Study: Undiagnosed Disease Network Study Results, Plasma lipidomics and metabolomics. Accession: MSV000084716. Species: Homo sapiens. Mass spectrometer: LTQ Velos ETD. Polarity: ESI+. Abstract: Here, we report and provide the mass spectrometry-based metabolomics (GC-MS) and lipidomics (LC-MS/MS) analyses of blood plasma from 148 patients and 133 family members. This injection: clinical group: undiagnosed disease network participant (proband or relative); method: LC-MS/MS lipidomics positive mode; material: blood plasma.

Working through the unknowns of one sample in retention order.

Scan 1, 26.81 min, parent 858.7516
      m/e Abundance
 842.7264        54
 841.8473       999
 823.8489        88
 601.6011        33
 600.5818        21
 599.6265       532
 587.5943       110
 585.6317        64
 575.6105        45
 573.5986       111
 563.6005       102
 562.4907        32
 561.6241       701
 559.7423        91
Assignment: The ion is C54H100NO6+. This scan alone may not settle the call.

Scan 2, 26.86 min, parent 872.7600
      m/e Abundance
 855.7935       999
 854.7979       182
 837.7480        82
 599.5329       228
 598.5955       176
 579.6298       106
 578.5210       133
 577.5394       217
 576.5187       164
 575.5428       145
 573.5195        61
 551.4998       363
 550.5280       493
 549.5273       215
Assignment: Best ion formula, uncertain: C55H100NO6+. The selected precursor is its M+2 isotope peak.

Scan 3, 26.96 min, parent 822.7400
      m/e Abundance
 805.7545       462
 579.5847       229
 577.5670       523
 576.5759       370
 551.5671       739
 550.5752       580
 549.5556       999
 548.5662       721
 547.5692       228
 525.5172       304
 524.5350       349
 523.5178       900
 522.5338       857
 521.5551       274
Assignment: Best ion formula, uncertain: C51H98NO6+. The selected precursor is its M+2 isotope peak.
